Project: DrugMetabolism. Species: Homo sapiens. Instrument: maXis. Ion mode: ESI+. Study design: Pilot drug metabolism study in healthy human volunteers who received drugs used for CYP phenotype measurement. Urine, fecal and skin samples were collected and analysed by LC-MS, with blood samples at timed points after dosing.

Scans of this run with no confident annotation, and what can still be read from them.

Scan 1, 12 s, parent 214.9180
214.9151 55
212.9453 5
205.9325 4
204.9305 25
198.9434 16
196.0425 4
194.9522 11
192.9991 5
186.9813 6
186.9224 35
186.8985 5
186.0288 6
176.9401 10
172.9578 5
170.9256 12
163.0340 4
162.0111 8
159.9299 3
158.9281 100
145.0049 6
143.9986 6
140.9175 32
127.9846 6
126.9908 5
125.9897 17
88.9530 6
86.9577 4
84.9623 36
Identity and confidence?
Likely inorganic or metal-containing ion. (p = 0.80)

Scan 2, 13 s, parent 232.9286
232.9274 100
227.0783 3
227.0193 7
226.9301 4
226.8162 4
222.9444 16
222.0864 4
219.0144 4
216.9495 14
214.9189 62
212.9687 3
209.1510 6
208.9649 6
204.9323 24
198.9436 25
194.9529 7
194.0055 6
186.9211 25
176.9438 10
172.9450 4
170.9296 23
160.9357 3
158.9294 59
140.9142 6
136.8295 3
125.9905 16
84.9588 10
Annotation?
Likely inorganic or metal-containing ion. This scan alone may not settle the call. (p = 0.78)

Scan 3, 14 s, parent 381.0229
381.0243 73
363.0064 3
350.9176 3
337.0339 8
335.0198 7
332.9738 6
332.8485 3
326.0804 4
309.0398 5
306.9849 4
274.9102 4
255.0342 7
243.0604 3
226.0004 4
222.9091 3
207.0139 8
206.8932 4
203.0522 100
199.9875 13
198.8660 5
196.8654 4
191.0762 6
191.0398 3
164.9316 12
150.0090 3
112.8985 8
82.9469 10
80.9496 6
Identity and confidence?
Ranked ion formulas (unconfirmed): C11H13N2O11S+ 0.22. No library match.

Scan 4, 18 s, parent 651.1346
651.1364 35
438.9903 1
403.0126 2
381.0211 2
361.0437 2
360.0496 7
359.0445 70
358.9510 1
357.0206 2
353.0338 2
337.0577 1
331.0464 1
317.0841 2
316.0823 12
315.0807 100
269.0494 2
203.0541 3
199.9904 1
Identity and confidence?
Ranked ion formulas (unconfirmed): C30H28NaO15+ 0.16. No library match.

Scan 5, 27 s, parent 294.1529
276.1440 1
247.0931 4
162.0671 1
161.0657 7
160.0613 100 (C6H10NO4+)
133.0699 2
132.0666 27 (C5H10NO3+)
114.0559 3
Which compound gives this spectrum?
Ion C12H24NO7+, likely [M+H]+ of C12H23NO7; structure open. Class: Carboxylic acids and derivatives. (p = 0.77)

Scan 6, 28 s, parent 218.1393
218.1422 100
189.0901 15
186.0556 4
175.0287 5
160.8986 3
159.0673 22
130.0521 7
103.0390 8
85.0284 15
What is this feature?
Mass differences fit C3H9N to 159.0673. Fragments with one fitting formula: 103.0390 C4H7O3+, 85.0284 C4H5O2+. No formula scored well. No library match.

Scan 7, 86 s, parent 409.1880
404.9622 3
395.0066 4
390.9980 4
364.8091 5
360.2442 4
324.2326 3
294.8425 4
227.0764 16
205.8506 3
205.0969 38 (C11H13N2O2+)
205.0639 5
203.0518 5
189.0683 3
188.2416 2
188.0719 100 (C11H10NO2+)
187.9104 3
161.0930 5 (C6H13N2O3+)
159.0942 4
146.0597 9
118.0612 3
Annotation?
Tentatively Tryptophan, NC(Cc1c[nH]c2ccccc12)C(=O)O or a related isomer (C11H12N2O2, [2M+H]+). Another ion of the same compound would help confirm this. (p = 0.58)

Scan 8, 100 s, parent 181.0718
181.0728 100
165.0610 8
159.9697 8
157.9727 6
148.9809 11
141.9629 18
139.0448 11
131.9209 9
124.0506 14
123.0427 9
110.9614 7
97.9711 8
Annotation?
The ion is C7H9N4O2+. This scan alone may not settle the call.

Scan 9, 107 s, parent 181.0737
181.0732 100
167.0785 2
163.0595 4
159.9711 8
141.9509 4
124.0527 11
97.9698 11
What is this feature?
Likely inorganic or metal-containing ion. This scan alone may not settle the call. (p = 0.66)

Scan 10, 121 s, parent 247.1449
247.1454 23 (precursor)
224.9279 2
224.0150 2
210.9936 1
203.0767 2
190.0792 2
189.0751 9
189.0497 3
188.0718 100 (C11H10NO2+)
178.0142 2
170.0628 4
159.8477 4
147.0597 2
146.0607 11 (C9H8NO+)
146.0433 2
144.0818 6 (C10H10N+)
124.0898 2
118.0687 6
100.0775 2
79.8926 2
Which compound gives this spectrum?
The ion is C14H19N2O2+. This scan alone may not settle the call. (p = 0.95)

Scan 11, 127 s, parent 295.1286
295.1303 56 (precursor)
279.1673 8
278.1089 8
269.0247 12
254.8956 10
232.0961 27
229.0463 12
215.0221 10
166.0872 100 (C9H12NO2+)
161.0573 17 (C5H9N2O4+)
152.0776 12
131.0453 8 (C4H7N2O3+)
130.0502 12 (C5H8NO3+)
122.0851 5
121.0918 11
121.0831 8
Best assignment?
Tentatively Glutamylphenylalanine, NC(CCC(=O)NC(Cc1ccccc1)C(=O)O)C(=O)O or a related isomer (C14H18N2O5, [M+H]+). (p = 0.55).
Ranked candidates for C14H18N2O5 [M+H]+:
  Glutamylphenylalanine, NC(CCC(=O)NC(Cc1ccccc1)C(=O)O)C(=O)O: 33%
  CC1(C)Oc2ccc(NC(=O)CCC(N)C(=O)O)cc2O1: 5%
  other: 62%

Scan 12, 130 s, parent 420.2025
420.2019 100 (precursor)
245.1738 3
244.1693 17 (C16H22NO+)
227.1408 1
202.1309 1
201.1279 3 (C14H17O+)
200.1182 1
199.1121 5 (C14H15O+)
159.0791 1
145.0655 1 (C10H9O+)
Identity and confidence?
Tentatively O=C(O)C1OC(Oc2ccc3c(c2)C24CCCCC2C(C3)NCC4)C(O)C(O)C1O or a related isomer (C22H29NO7, [M+H]+). Class: Morphinans. (p = 0.67).
Ranked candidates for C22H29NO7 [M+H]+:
  O=C(O)C1OC(Oc2ccc3c(c2)C24CCCCC2C(C3)NCC4)C(O)C(O)C1O: 67%
  O=C(O)C1OC(Oc2ccc3c(c2)C24CCNC(CC2)CC4CC3)C(O)C(O)C1O: 4%
  other: 29%

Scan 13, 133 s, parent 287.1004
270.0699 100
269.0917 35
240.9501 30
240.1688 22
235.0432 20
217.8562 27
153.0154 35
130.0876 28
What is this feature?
Mass differences fit H2O to 269.0917. Fragments with one fitting formula: 130.0876 C6H12NO2+. No formula scored well. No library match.

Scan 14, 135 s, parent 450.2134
450.2121 100 (precursor)
448.0925 2
437.0304 3
436.5210 2
432.2064 3 (C23H30NO7+)
351.2054 3 (C19H29NO5+•)
344.8842 2
325.0467 2
322.6553 2
290.9899 3
276.9532 1
275.1782 2
275.0826 2
274.1803 24 (C17H24NO2+)
257.1767 4 (C14H25O4+)
256.1739 2
253.9681 2
217.1403 2
215.1098 4
214.0207 2
176.9187 2
155.0114 2
83.0243 2
What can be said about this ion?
Ion C23H32NO8+, likely [M+H]+ of C23H31NO8; structure open. This scan alone may not settle the call. (p = 0.76).
Ranked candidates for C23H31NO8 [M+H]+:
  C[N+]1([O-])CCC23CCCCC2C1Cc1ccc(OC2OC(C(=O)O)C(O)C(O)C2O)cc13 (in silico): 8%
  CN1CCC23CCCCC2C1C(O)c1ccc(OC2OC(C(=O)O)C(O)C(O)C2O)cc13: 8%
  other: 84%

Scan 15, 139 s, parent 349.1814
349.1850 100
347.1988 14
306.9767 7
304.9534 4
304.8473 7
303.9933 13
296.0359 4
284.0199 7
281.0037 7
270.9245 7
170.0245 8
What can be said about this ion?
Best ion formula, uncertain: C14H30NaO8+. Another ion of the same compound would help confirm this.
